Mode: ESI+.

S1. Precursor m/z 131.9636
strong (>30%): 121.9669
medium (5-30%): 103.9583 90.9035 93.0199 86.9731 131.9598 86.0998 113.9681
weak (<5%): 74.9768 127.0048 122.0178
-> Reads as inorganic or metal-containing ion. RT = 6.6 min

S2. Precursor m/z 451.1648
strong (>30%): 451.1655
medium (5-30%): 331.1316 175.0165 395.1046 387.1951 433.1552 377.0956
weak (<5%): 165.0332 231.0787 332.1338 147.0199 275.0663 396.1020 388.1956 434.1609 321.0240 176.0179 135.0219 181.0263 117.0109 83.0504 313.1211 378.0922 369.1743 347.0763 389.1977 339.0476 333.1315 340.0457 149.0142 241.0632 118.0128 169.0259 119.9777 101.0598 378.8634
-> Losses from the precursor: H2O to 433.1552, C4H8 to 395.1046. Small ions: 83.0504 C5H7O+. RT = 6.7 min

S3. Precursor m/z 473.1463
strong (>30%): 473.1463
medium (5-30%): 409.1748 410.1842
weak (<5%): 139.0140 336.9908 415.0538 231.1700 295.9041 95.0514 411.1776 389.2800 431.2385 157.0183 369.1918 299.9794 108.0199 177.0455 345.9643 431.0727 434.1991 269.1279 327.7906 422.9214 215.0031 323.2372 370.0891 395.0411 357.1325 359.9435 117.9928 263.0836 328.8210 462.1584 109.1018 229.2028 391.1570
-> Small ions: 139.0140 C5H3N2O3+, 109.1018 C8H13+. RT = 6.7 min

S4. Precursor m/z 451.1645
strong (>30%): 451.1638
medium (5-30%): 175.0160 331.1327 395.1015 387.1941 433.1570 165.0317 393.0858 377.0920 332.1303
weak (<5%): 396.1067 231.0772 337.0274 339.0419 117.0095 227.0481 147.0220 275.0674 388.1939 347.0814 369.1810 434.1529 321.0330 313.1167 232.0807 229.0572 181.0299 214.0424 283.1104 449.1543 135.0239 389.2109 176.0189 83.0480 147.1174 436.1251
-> Best ion formula, uncertain: C19H33O8P2+. RT = 6.7 min

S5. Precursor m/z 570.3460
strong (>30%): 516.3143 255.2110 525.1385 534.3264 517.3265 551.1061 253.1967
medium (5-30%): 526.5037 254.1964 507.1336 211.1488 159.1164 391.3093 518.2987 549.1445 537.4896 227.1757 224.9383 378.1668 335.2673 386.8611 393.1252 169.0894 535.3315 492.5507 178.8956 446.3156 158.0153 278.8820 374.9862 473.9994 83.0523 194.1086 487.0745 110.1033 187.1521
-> Best ion formula, uncertain: C30H52NO7S+. RT = 6.7 min

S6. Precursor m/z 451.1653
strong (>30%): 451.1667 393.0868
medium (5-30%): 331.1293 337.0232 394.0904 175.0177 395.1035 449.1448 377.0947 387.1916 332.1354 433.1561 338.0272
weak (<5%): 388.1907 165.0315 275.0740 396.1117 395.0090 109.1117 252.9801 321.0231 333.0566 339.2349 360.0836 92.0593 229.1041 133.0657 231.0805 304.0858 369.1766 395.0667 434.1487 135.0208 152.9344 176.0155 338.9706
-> Losses from the precursor: H2O to 433.1561, C4H8 to 395.1035. RT = 6.7 min

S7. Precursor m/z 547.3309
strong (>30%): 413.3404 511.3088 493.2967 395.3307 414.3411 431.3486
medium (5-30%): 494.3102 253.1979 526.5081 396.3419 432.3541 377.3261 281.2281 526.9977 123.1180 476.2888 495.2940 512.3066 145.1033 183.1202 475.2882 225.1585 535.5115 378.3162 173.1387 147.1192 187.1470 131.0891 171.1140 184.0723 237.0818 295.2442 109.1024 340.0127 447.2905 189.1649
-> Likely formula C28H50O8S ([M+H]+, ion C28H51O8S+). RT = 6.8 min

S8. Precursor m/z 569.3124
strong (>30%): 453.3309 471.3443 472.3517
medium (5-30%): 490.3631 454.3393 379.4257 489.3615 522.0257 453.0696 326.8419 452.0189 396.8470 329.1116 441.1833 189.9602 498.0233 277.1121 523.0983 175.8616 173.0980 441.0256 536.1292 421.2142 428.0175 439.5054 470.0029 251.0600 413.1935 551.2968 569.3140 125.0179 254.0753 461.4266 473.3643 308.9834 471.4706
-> Best ion formula, uncertain: C28H50NaO8S+. Much of the strong signal is not assigned to this ion. RT = 6.8 min

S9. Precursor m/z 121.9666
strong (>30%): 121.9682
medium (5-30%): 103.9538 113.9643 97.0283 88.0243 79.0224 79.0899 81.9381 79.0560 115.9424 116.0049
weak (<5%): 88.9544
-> Reads as inorganic or metal-containing ion. A better scan would help confirm this. RT = 6.8 min

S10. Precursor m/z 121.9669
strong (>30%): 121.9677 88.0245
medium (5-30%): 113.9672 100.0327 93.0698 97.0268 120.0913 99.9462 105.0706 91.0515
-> Reads as inorganic or metal-containing ion. A better scan would help confirm this. RT = 6.9 min

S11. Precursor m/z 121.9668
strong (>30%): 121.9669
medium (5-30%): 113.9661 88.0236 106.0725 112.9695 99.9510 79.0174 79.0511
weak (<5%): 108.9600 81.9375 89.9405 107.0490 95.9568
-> Reads as inorganic or metal-containing ion. A better scan would help confirm this. RT = 6.9 min

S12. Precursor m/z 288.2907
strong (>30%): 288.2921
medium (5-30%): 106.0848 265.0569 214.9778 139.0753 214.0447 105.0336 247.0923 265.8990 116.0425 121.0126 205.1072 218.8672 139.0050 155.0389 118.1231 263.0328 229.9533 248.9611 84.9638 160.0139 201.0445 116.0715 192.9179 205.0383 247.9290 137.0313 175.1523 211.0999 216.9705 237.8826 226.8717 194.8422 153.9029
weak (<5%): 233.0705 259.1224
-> Best ion formula, uncertain: C17H38NO2+. A better scan would help confirm this. RT = 6.9 min

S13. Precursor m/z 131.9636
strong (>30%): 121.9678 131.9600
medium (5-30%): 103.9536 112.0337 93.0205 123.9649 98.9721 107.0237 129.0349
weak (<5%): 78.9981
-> Reads as inorganic or metal-containing ion. RT = 6.9 min

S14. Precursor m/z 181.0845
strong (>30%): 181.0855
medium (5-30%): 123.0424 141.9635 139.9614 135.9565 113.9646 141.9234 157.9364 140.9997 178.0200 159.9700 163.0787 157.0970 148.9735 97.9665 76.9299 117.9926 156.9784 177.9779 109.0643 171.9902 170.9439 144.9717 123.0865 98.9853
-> Reads as inorganic or metal-containing ion. A better scan would help confirm this. RT = 6.9 min

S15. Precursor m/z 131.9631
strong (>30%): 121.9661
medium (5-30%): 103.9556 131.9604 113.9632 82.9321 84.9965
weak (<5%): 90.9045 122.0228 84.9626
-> Reads as inorganic or metal-containing ion. RT = 6.9 min

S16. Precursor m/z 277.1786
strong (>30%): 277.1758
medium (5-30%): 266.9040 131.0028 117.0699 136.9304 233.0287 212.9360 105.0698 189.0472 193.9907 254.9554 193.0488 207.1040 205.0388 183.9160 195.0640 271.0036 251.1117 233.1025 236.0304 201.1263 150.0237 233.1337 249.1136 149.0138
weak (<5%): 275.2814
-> Small ions: 117.0699 C9H9+, 105.0698 C8H9+. RT = 6.9 min

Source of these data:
Sample origin: Mus musculus
MS platform: maXis 4G
Preparation in this study: Plasma extracted with 100% methanol, lyophilized, resuspended in 50:50 methanol:water; undiluted and 10x dilution injected; LC-MS/MS on maXis 4G qTOF.
Sample metadata: extract: methanol; dose: undiluted; material: peripheral blood plasma; setting: germ-free
Dataset: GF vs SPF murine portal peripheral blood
Keywords: blood, mouse, bile acids, portal, peripheral, SPF
Repository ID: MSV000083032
